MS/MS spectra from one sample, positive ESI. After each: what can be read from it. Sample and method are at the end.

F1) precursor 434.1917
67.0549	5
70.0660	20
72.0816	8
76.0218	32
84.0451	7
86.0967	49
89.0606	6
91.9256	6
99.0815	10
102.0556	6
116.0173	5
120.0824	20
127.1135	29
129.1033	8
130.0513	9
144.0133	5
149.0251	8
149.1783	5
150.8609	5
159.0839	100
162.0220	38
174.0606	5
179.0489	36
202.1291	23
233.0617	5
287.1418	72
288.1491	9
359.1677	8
Low-mass fragments fit 129.1033 C6H13N2O+, 102.0556 C4H8NO2+, 99.0815 C6H11O+, 89.0606 C4H9O2+, 86.0967 C5H12N+, 84.0451 C4H6NO+, 72.0816 C4H10N+, 70.0660 C4H8N+, 67.0549 C5H7+. Commonly read as 86.0967 (leucine or isoleucine immonium), 70.0660 (proline immonium), though other structures fit. No confident formula. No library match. tR 2.9 min.

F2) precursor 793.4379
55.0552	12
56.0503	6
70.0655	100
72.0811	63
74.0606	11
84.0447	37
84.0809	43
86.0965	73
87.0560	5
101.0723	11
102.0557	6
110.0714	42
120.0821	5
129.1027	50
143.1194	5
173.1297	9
Low-mass fragments fit 102.0557 C4H8NO2+, 86.0965 C5H12N+, 84.0809 C5H10N+, 84.0447 C4H6NO+, 74.0606 C3H8NO+, 72.0811 C4H10N+, 70.0655 C4H8N+, 56.0503 C3H6N+, 55.0552 C4H7+. Commonly read as 86.0965 (leucine or isoleucine immonium), 84.0809 (lysine or pipecolate immonium), 84.0447 (glutamate or glutamine fragment), though other structures fit. No confident formula. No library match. tR 3.0 min.

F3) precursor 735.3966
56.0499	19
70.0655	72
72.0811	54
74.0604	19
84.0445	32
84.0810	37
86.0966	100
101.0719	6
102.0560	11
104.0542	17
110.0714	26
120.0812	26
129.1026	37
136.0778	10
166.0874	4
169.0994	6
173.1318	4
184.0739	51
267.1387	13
Low-mass fragments fit 120.0812 C8H10N+, 102.0560 C4H8NO2+, 101.0719 C4H9N2O+, 86.0966 C5H12N+, 84.0810 C5H10N+, 84.0445 C4H6NO+, 74.0604 C3H8NO+, 72.0811 C4H10N+, 70.0655 C4H8N+, 56.0499 C3H6N+. Commonly read as 120.0812 (phenylalanine immonium), 84.0810 (lysine or pipecolate immonium), 84.0445 (glutamate or glutamine fragment), though other structures fit. No confident formula. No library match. tR 3.2 min.

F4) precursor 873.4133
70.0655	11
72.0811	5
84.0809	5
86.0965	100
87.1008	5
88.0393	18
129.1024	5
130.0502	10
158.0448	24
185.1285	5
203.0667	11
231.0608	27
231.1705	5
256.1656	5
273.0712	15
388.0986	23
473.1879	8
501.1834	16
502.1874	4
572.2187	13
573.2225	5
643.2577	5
Low-mass fragments fit 130.0502 C5H8NO3+, 88.0393 C3H6NO2+, 86.0965 C5H12N+, 84.0809 C5H10N+, 70.0655 C4H8N+. Commonly read as 86.0965 (leucine or isoleucine immonium), though other structures fit. No confident formula. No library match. tR 3.2 min.

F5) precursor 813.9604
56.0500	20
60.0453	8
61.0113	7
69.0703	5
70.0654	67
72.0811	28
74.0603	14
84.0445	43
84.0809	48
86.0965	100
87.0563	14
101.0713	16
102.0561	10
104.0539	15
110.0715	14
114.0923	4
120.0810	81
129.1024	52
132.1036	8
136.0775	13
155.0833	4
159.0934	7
Low-mass fragments fit 120.0810 C8H10N+, 102.0561 C4H8NO2+, 101.0713 C4H9N2O+, 87.0563 C3H7N2O+, 86.0965 C5H12N+, 84.0809 C5H10N+, 84.0445 C4H6NO+, 74.0603 C3H8NO+, 72.0811 C4H10N+, 70.0654 C4H8N+, 60.0453 C2H6NO+, 56.0500 C3H6N+. Commonly read as 120.0810 (phenylalanine immonium), 84.0809 (lysine or pipecolate immonium), 84.0445 (glutamate or glutamine fragment), though other structures fit. No confident formula. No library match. tR 3.5 min.

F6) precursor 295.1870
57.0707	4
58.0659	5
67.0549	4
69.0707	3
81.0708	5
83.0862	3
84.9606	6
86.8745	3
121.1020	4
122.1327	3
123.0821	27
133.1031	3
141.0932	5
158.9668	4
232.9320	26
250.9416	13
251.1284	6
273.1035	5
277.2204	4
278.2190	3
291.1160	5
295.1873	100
Low-mass fragments fit 83.0862 C6H11+, 81.0708 C6H9+, 69.0707 C5H9+, 67.0549 C5H7+, 58.0659 C3H8N+, 57.0707 C4H9+. No confident formula. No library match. tR 3.7 min.

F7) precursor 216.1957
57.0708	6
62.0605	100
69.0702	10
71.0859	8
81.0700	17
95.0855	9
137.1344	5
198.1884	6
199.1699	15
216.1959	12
Tentatively NAE 10:0, CCCCCCCCCC(=O)NCCO (C12H25NO2, [M+H]+). Likely class: Organonitrogen compounds. tR 4.2 min.
Possible structures for C12H25NO2 [M+H]+ (probability): NAE 10:0, CCCCCCCCCC(=O)NCCO 64% | 1-(2-hydroxyethylamino)dec-1-en-2-ol, CCCCCCCCC(O)=CNCCO 3% | not listed 33%
Assigned peaks: 57.0708: C4H9+ | 62.0605: C2H8NO+ | 69.0702: C5H9+ | 71.0859: C5H11+ | 81.0700: C6H9+ | 95.0855: C7H11+ | 199.1699: C12H23O2+ loss of NH3 | 216.1959: C12H26NO2+ precursor

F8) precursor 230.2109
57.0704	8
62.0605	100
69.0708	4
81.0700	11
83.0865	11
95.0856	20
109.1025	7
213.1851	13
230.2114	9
Tentatively N-(2-hydroxyethyl)undecanamide, CCCCCCCCCCC(=O)NCCO or a related isomer (C13H27NO2, [M+H]+). Likely class: Organonitrogen compounds. tR 4.6 min.
Possible structures for C13H27NO2 [M+H]+ (probability): N-(2-hydroxyethyl)undecanamide, CCCCCCCCCCC(=O)NCCO 50% | 2-aminoethyl undecanoate, CCCCCCCCCCC(=O)OCCN 4% | not listed 46%
Assigned peaks: 57.0704: C4H9+ | 62.0605: C2H8NO+ | 69.0708: C5H9+ | 81.0700: C6H9+ | 83.0865: C6H11+ | 95.0856: C7H11+ | 213.1851: C13H25O2+ loss of NH3 | 230.2114: C13H28NO2+ precursor

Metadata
Organism: Mus musculus
Mass spectrometer: Q-Exactive
Preparation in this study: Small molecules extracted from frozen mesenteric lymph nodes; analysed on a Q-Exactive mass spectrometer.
Medium: high-fat diet
Treatment: room air control
Material: mesenteric lymph node
Time: 6 weeks
Genotype: LDLR knockout
Latitude and longitude as deposited: 32.84 N, 117.26 W
Study: Mouse Mesenteric Lymph Node Metabolites
Keywords: Mouse, Lymph Node
Accession: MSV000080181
